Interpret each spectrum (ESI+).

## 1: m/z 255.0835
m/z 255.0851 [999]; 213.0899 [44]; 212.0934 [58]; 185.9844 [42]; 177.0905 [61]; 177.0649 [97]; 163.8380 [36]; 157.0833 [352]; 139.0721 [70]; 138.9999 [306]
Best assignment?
Candidate ion formulas, none certain: C10H16NaO6+ (42% of fragment height). RT 274 s.

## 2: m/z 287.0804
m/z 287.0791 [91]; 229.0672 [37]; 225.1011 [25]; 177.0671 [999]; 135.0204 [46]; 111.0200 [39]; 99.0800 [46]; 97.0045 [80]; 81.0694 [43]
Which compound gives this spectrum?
Likely CCC1(COP(C)(=O)OC)COP(C)(=O)OC1 (C9H20O6P2, [M+H]+). Likely class: Organooxygen compounds. (p = 0.78). RT 281 s.
Ranked candidates for C9H20O6P2 [M+H]+: CCC1(COP(C)(=O)OC)COP(C)(=O)OC1 0.78 | other 0.22
Fragment ions: m/z 287.0791 C9H21O6P2+ (precursor) | m/z 177.0671 C7H14O3P+ | m/z 135.0204 C4H8O3P+ | m/z 99.0800 C6H11O+ | m/z 97.0045 CH6O3P+ | m/z 81.0694 C6H9+

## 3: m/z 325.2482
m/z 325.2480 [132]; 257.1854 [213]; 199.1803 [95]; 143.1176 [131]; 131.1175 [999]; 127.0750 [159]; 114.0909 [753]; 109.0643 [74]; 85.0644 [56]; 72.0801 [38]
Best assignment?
Ion C18H33N2O3+, likely [M+H]+ of C18H32N2O3; structure open. (p = 0.85). RT 287 s.
Fragment ions: m/z 325.2480 C18H33N2O3+ (precursor) | m/z 257.1854 C13H25N2O3+ (C5H8 lost) | m/z 199.1803 C11H23N2O+ | m/z 143.1176 C7H15N2O+ | m/z 131.1175 C6H15N2O+ | m/z 127.0750 C7H11O2+ | m/z 114.0909 C6H12NO+ | m/z 109.0643 C7H9O+ | m/z 85.0644 C5H9O+

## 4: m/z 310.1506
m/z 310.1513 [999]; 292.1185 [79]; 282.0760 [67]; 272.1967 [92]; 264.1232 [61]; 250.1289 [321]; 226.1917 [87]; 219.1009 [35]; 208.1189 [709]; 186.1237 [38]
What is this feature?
Mass differences fit C2H4O2 to 250.1289. RT 294 s.

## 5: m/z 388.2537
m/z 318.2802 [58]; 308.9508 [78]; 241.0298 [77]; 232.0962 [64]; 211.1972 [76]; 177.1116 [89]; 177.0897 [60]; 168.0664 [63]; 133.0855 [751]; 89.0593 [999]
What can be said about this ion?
Likely Octaethylene glycol, OCCOCCOCCOCCOCCOCCOCCOCCO (C16H34O9, [M+NH4]+). Likely class: Organooxygen compounds. (p = 0.88). RT 321 s.
Ranked candidates for C16H34O9 [M+NH4]+: Octaethylene glycol, OCCOCCOCCOCCOCCOCCOCCOCCO 0.88 | other 0.12
Fragment ions: m/z 177.1116 C8H17O4+ | m/z 177.0897 C11H13O2+ | m/z 133.0855 C6H13O3+ | m/z 89.0593 C4H9O2+

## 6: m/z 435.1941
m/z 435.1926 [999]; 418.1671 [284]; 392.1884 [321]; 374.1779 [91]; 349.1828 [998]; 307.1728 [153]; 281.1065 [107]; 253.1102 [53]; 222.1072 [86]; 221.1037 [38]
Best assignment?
Mass differences fit NH3 to 418.1671, HNCO to 392.1884. Candidate ion formulas, none certain: C22H31N2O5S+ (85% of fragment height). If C22H31N2O5S+: fragments: 418.1671 C22H28NO5S+, 392.1884 C21H30NO4S+, 374.1779 C21H28NO3S+, 349.1828 C20H29O3S+, 307.1728 C18H27O2S+, 253.1102 C10H21O5S+. RT 323 s.

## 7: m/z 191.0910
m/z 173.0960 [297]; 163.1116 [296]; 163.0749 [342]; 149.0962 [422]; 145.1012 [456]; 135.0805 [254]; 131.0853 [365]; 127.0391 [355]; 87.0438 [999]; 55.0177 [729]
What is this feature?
Low-mass fragments fit 87.0438 C4H7O2+, 55.0177 C3H3O+. RT 336 s.

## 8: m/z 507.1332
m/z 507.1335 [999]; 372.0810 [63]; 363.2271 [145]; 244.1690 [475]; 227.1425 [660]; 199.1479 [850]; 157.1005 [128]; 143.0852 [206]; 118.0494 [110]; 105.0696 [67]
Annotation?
Low-mass fragments fit 157.1005 C12H13+, 143.0852 C11H11+, 118.0494 C4H8NO3+, 105.0696 C8H9+. RT 353 s.

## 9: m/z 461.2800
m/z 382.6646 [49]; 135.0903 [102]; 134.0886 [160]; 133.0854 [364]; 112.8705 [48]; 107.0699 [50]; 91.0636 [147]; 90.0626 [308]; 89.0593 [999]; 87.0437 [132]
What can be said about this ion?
Low-mass fragments fit 133.0854 C6H13O3+, 107.0699 C4H11O3+, 89.0593 C4H9O2+, 87.0437 C4H7O2+. RT 359 s.

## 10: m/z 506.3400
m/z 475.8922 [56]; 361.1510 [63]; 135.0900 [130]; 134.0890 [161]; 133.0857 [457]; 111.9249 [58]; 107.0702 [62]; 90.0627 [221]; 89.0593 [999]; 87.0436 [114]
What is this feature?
Low-mass fragments fit 133.0857 C6H13O3+, 107.0702 C4H11O3+, 89.0593 C4H9O2+, 87.0436 C4H7O2+. RT 360 s.

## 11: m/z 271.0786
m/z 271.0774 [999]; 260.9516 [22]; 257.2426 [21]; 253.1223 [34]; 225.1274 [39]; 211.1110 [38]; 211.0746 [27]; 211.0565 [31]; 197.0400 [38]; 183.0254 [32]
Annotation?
The ion is C10H16NaO7+. A better scan would help confirm this. RT 372 s.

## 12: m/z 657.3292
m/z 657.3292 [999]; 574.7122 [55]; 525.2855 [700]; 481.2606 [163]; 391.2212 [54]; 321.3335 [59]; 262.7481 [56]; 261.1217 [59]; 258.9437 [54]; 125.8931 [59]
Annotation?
Ion C27H54NaO16+, likely [M+Na]+ of C27H54O16; structure open. Likely class: Organooxygen compounds. This ion alone may not settle the call. (p = 0.87). RT 378 s.
Fragment ions: m/z 657.3292 C27H54NaO16+ (precursor) | m/z 525.2855 C22H46NaO12+ | m/z 481.2606 C20H42NaO11+

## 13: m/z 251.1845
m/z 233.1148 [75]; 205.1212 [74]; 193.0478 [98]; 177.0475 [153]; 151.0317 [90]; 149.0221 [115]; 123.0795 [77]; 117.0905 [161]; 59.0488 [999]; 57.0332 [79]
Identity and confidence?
[M+H]+ of C12H26O5; best candidate, uncertain: Tetrapropylene glycol, CC(O)COC(C)COC(C)COC(C)CO. Likely class: Organooxygen compounds. (p = 0.68). RT 404 s.
Ranked candidates for C12H26O5 [M+H]+: Tetrapropylene glycol, CC(O)COC(C)COC(C)COC(C)CO 0.68 | CC(O)COC(C)COCC(C)OCC(C)O 0.05 | other 0.27
Fragment ions: m/z 123.0795 C8H11O+ | m/z 117.0905 C6H13O2+ | m/z 59.0488 C3H7O+ | m/z 57.0332 C3H5O+

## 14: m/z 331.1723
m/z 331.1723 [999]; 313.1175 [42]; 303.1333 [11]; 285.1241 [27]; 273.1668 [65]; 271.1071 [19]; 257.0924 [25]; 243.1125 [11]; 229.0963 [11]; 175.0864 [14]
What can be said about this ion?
Ion formula probably C14H28NaO7+. This ion alone may not settle the call. RT 459 s.

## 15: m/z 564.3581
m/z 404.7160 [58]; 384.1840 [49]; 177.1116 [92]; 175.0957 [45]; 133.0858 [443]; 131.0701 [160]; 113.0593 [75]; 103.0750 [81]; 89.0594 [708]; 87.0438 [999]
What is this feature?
Likely dodecaethylene glycol, OCCOCCOCCOCCOCCOCCOCCOCCOCCOCCOCCOCCO (C24H50O13, [M+NH4]+). Likely class: Organooxygen compounds. (p = 0.83). RT 477 s.
Ranked candidates for C24H50O13 [M+NH4]+: dodecaethylene glycol, OCCOCCOCCOCCOCCOCCOCCOCCOCCOCCOCCOCCO 0.83 | other 0.17
Fragment ions: m/z 177.1116 C8H17O4+ | m/z 175.0957 C8H15O4+ | m/z 133.0858 C6H13O3+ | m/z 131.0701 C6H11O3+ | m/z 113.0593 C6H9O2+ | m/z 103.0750 C5H11O2+ | m/z 89.0594 C4H9O2+ | m/z 87.0438 C4H7O2+

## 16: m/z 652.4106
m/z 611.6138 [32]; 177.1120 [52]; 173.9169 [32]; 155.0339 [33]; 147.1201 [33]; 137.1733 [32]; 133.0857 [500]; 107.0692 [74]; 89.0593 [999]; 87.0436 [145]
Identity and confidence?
Likely HO-PEG14-OH, OCCOCCOCCOCCOCCOCCOCCOCCOCCOCCOCCOCCOCCOCCO (C28H58O15, [M+NH4]+). Likely class: Organooxygen compounds. (p = 0.84). RT 492 s.
Ranked candidates for C28H58O15 [M+NH4]+: HO-PEG14-OH, OCCOCCOCCOCCOCCOCCOCCOCCOCCOCCOCCOCCOCCOCCO 0.84 | other 0.16
Fragment ions: m/z 177.1120 C8H17O4+ | m/z 133.0857 C6H13O3+ | m/z 107.0692 C4H11O3+ | m/z 89.0593 C4H9O2+ | m/z 87.0436 C4H7O2+

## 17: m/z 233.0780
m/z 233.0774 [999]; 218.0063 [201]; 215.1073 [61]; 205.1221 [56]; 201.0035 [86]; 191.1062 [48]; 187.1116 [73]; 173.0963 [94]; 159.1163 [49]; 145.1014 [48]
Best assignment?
Ion formula probably C11H14NaO4+. RT 493 s.

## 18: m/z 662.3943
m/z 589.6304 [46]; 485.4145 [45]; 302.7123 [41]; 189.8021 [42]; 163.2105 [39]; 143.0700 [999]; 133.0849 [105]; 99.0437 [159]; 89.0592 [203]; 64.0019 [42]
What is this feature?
Low-mass fragments fit 143.0700 C7H11O3+, 99.0437 C5H7O2+, 89.0592 C4H9O2+. RT 529 s.

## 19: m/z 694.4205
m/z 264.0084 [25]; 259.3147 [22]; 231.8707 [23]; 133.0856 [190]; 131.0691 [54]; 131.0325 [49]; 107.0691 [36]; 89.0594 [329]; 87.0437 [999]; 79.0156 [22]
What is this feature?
Ion formula probably C30H64NO16+. This ion alone may not settle the call. (p = 0.63). RT 539 s.
Fragment ions: m/z 133.0856 C6H13O3+ | m/z 131.0691 C6H11O3+ | m/z 89.0594 C4H9O2+ | m/z 87.0437 C4H7O2+

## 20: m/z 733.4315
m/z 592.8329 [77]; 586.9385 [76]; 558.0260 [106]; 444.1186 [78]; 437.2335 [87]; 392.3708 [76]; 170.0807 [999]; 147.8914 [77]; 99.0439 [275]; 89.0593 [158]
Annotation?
Low-mass fragments fit 170.0807 C8H12NO3+, 99.0439 C5H7O2+, 89.0593 C4H9O2+. RT 562 s.

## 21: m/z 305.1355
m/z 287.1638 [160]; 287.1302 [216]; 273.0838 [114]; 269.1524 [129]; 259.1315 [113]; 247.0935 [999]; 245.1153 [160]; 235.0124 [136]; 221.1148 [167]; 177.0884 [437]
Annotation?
Mass differences fit C2H4O2 to 245.1153. RT 563 s.

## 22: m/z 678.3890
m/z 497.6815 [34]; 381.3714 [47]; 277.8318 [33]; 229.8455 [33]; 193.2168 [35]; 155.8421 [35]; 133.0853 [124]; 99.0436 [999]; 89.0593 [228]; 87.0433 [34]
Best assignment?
Low-mass fragments fit 133.0853 C6H13O3+, 99.0436 C5H7O2+, 89.0593 C4H9O2+. Candidate ion formulas, none certain: C29H60NO16+ (60% of fragment height). RT 569 s.

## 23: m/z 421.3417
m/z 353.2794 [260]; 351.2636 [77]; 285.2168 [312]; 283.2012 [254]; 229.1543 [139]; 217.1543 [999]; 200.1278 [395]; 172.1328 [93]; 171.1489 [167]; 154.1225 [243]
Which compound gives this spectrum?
Ion formula probably C25H45N2O3+. (p = 0.81). RT 595 s.
Fragment ions: m/z 353.2794 C20H37N2O3+ (C5H8 lost) | m/z 351.2636 C20H35N2O3+ (C5H10 lost) | m/z 285.2168 C15H29N2O3+ | m/z 283.2012 C15H27N2O3+ | m/z 229.1543 C11H21N2O3+ | m/z 217.1543 C10H21N2O3+ | m/z 200.1278 C10H18NO3+ | m/z 172.1328 C9H18NO2+ | m/z 171.1489 C9H19N2O+ | m/z 154.1225 C9H16NO+

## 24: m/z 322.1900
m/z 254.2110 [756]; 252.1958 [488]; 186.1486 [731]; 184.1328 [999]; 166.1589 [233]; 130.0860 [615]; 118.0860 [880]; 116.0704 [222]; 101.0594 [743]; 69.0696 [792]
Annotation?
Low-mass fragments fit 166.1589 C11H20N+, 130.0860 C6H12NO2+, 118.0860 C5H12NO2+, 116.0704 C5H10NO2+, 101.0594 C5H9O2+, 69.0696 C5H9+. RT 617 s.

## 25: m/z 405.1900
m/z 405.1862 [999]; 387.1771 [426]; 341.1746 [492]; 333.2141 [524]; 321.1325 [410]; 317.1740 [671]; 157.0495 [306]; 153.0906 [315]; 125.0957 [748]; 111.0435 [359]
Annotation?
Mass differences fit CH2O2 + H2O to 341.1746. Low-mass fragments fit 125.0957 C8H13O+, 111.0435 C6H7O2+. RT 625 s.

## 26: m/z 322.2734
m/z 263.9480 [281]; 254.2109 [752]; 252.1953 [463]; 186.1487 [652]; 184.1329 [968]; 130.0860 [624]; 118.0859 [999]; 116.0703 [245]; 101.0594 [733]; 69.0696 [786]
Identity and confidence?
Ion C20H36NO2+, likely [M+H]+ of C20H35NO2; structure open. (p = 0.87). RT 629 s.
Fragment ions: m/z 254.2109 C15H28NO2+ (C5H8 lost) | m/z 252.1953 C15H26NO2+ (C5H10 lost) | m/z 186.1487 C10H20NO2+ | m/z 184.1329 C10H18NO2+ | m/z 130.0860 C6H12NO2+ | m/z 118.0859 C5H12NO2+ | m/z 116.0703 C5H10NO2+ | m/z 101.0594 C5H9O2+ | m/z 69.0696 C5H9+

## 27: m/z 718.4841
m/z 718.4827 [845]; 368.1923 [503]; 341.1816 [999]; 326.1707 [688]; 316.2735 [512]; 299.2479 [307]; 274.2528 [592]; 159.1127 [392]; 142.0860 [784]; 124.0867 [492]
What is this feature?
Candidate ion formulas, none certain: C36H68N3O11+ (95% of fragment height); C37H72N3O6S2+ (95% of fragment height). If C36H68N3O11+: fragment formulas: 326.1707 C15H24N3O5+, 316.2735 C20H34N3+, 299.2479 C20H31N2+, 274.2528 C19H32N+, 159.1127 C7H15N2O2+, 142.0860 C7H12NO2+, 124.0867 C6H10N3+. RT 633 s.

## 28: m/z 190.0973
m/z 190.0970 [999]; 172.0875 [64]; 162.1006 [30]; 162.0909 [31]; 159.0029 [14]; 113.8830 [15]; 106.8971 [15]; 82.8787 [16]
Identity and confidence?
The ion is C10H12N3O+. A better scan would help confirm this. RT 648 s.

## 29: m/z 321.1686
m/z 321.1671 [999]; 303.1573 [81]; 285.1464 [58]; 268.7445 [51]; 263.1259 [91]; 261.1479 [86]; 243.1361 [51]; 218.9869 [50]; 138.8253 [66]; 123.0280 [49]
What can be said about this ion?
Ion formula probably C18H25O5+. RT 649 s.

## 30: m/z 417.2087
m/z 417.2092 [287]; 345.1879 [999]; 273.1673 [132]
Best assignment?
Ion C18H34NaO9+, likely [M+Na]+ of C18H34O9; structure open. (p = 0.88). RT 659 s.
Ranked candidates for C18H34O9 [M+Na]+: C=CCOCCOCCOCCOCCOCCOCCOCCC(=O)O 0.18 | other 0.82
Fragment ions: m/z 417.2092 C18H34NaO9+ (precursor) | m/z 345.1879 C15H30NaO7+ (C3H4O2 lost) | m/z 273.1673 C12H26NaO5+

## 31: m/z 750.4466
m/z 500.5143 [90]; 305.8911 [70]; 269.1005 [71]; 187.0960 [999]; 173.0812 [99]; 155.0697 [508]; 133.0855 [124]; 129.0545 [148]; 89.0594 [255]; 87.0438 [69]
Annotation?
Ion C33H68NO17+, likely [M+NH4]+ of C33H64O17; structure open. (p = 0.79). RT 659 s.
Ranked candidates for C33H64O17 [M+NH4]+: COC(=O)CCCCC(=O)OCCOCCOCCOCCOCCOCCOCCOCCOCCOCCOCCOCCOCCO (in silico) 0.15 | COCCOCCOCCOCCOCCOCCOCCOCCOCCOCCOCCOCCOCCOC(=O)CCCCC(=O)O (in silico) 0.04 | other 0.81
Fragment ions: m/z 269.1005 C13H17O6+ | m/z 187.0960 C9H15O4+ | m/z 173.0812 C8H13O4+ | m/z 155.0697 C8H11O3+ | m/z 133.0855 C6H13O3+ | m/z 129.0545 C6H9O3+ | m/z 89.0594 C4H9O2+ | m/z 87.0438 C4H7O2+

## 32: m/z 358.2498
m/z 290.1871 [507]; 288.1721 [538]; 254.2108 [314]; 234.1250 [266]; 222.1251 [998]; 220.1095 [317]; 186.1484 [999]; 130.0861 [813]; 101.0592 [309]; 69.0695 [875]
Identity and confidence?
Reads as calcium adduct ion (CaC17H38N2O3+). (p = 0.50). RT 667 s.

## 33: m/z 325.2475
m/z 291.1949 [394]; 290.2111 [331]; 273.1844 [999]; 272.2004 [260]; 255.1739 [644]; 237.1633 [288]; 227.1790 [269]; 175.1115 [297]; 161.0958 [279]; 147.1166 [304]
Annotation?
Ion formula probably C18H33N2O3+. This spectrum alone may not be enough to confirm it. (p = 0.50). RT 668 s.
Fragment ions: m/z 290.2111 C18H28NO2+ (H2O + NH3 lost) | m/z 272.2004 C18H26NO+ (2 H2O + NH3 lost) | m/z 227.1790 C17H23+ (CH10N2O3 lost) | m/z 175.1115 C12H15O+ | m/z 161.0958 C11H13O+ | m/z 147.1166 C11H15+

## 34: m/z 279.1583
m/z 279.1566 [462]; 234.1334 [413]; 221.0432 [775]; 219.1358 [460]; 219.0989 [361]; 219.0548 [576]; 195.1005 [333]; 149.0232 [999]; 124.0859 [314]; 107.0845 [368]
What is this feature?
Ion formula probably C16H23O4+. RT 680 s.

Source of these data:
Source given for the study: environmental samples
Acquired on: Q Exactive
Preparation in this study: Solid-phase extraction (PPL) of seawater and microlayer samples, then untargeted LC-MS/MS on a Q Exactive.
Run details: material: sea surface microlayer; extract: solid-phase extraction (PPL); setting: seaspray mesocosm
Project: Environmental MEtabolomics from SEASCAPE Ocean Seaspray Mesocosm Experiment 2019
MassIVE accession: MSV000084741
